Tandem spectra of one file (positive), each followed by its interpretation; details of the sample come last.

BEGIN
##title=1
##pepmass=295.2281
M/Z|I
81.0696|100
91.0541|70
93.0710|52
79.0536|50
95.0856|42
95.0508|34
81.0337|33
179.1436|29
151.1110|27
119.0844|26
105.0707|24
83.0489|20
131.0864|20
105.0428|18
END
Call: The ion is C18H31O3+. This scan alone may not settle the call. Estimated probability 0.97. Eluted at 3.6 min.
Peaks:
  79.0536 = C6H7+
  81.0337 = C5H5O+
  81.0696 = C6H9+
  83.0489 = C5H7O+
  91.0541 = C7H7+
  93.0710 = C7H9+
  95.0856 = C7H11+
  105.0707 = C8H9+
  119.0844 = C9H11+
  131.0864 = C10H11+
  151.1110 = C10H15O+
  179.1436 = C12H19O+

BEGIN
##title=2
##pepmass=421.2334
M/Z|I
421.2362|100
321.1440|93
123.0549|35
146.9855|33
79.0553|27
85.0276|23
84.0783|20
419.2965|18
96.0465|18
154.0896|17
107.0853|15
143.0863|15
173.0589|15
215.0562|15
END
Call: Tentatively Tri(butoxyethyl)phosphate, CCCCOCCOP(=O)(OCCOCCCC)OCCOCCCC (C18H39O7P, [M+Na]+). Eluted at 3.8 min.

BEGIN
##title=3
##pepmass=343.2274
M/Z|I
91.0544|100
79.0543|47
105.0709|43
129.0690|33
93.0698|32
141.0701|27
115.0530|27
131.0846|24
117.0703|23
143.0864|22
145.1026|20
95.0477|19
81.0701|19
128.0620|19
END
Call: Ion C22H31O3+, likely [M+H]+ of C22H30O3; structure open. Estimated probability 0.74. Eluted at 3.7 min.
Peaks:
  79.0543 = C6H7+
  81.0701 = C6H9+
  91.0544 = C7H7+
  93.0698 = C7H9+
  105.0709 = C8H9+
  117.0703 = C9H9+
  129.0690 = C10H9+
  131.0846 = C10H11+
  141.0701 = C11H9+
  143.0864 = C11H11+
  145.1026 = C11H13+

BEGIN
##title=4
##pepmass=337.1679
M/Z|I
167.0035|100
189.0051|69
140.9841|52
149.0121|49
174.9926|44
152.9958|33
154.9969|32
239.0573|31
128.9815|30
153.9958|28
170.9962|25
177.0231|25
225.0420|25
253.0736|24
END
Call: Likely metal adduct ion. This scan alone may not settle the call. Estimated probability 0.66. Eluted at 4.2 min.

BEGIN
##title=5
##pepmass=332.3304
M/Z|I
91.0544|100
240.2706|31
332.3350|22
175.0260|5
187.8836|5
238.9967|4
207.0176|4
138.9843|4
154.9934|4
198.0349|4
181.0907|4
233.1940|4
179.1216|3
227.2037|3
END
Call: [M]+ of C23H42N; a weak lead is Benzyl-dimethyl-tetradecylammonium, CCCCCCCCCCCCCC[N+](C)(C)Cc1ccccc1 or something close to it. Estimated probability 0.56. Eluted at 4.1 min.
Candidates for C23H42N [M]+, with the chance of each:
  Benzyl-dimethyl-tetradecylammonium, CCCCCCCCCCCCCC[N+](C)(C)Cc1ccccc1: 56%
  other: 44%
Peaks:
  91.0544 = C7H7+
  240.2706 = C16H34N+
  332.3350 = precursor

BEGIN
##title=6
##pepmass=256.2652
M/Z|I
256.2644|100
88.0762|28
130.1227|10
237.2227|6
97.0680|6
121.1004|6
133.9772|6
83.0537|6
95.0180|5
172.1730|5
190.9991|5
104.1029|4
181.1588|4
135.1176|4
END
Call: Ion C16H34NO+, likely [M+H]+ of C16H33NO; structure open. Eluted at 4.1 min.

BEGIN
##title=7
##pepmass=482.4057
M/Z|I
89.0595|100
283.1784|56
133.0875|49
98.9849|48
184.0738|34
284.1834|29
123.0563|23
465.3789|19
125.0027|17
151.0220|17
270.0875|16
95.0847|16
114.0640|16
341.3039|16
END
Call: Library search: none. No confident formula. Losses from the precursor: NH3 to 465.3789. Fragments with one fitting formula: 89.0595 C4H9O2+. Eluted at 4.0 min.

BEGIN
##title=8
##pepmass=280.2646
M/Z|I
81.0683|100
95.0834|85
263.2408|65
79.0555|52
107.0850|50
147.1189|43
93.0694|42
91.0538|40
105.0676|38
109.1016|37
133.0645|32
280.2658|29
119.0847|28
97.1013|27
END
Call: The ion is C18H34NO+. Much of the strong signal is not assigned to this ion. Eluted at 3.4 min.

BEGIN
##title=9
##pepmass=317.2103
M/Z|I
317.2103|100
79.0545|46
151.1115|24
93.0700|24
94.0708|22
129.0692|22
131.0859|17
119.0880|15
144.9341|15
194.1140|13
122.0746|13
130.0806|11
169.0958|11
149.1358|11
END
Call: Tentative composition C20H29O3+. Eluted at 3.7 min.

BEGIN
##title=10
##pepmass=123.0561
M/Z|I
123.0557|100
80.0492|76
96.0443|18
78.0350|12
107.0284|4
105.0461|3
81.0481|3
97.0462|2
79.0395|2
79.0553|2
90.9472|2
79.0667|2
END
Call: Likely Nicotinamide, NC(=O)c1cccnc1 (C6H6N2O, [M+H]+). Class: Pyridines and derivatives. Estimated probability 0.89. Eluted at 3.5 min.
Candidates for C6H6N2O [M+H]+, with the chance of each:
  Nicotinamide, NC(=O)c1cccnc1: 89%
  other: 11%
Peaks:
  78.0350 = C5H4N+
  80.0492 = C5H6N+
  96.0443 = C5H6NO+
  105.0461 = C6H5N2+
  123.0557 = precursor

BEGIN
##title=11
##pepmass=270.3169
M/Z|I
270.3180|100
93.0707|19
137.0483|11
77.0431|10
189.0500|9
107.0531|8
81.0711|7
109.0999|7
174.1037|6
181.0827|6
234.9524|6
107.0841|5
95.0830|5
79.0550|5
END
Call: Tentative composition C18H40N+. Eluted at 3.6 min.

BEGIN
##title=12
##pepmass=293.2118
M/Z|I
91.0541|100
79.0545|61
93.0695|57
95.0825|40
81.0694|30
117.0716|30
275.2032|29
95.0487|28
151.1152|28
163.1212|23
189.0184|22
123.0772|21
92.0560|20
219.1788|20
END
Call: The ion is C18H29O3+. Much of the strong signal is not assigned to this ion. Eluted at 3.5 min.

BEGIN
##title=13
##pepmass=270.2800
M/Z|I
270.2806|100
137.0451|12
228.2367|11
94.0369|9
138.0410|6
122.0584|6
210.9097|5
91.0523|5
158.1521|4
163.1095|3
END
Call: Tentative composition C17H36NO+. This scan alone may not settle the call. Eluted at 4.3 min.

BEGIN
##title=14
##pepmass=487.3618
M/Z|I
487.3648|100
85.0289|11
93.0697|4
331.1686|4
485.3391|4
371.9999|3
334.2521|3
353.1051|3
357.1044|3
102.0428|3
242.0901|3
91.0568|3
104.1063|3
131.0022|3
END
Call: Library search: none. No confident formula. Fragments with one fitting formula: 104.1063 C5H14NO+, 85.0289 C4H5O2+. Eluted at 4.0 min.

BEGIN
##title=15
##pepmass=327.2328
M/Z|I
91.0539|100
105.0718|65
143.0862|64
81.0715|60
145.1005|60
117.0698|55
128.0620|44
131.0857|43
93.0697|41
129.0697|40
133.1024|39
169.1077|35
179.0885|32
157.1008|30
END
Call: Tentative composition C22H31O2+. Estimated probability 0.90. Eluted at 3.6 min.
Peaks:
  91.0539 = C7H7+
  93.0697 = C7H9+
  117.0698 = C9H9+
  129.0697 = C10H9+
  131.0857 = C10H11+
  133.1024 = C10H13+
  143.0862 = C11H11+
  145.1005 = C11H13+
  157.1008 = C12H13+

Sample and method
Instrument: maXis
Run type: pooled QC
Project: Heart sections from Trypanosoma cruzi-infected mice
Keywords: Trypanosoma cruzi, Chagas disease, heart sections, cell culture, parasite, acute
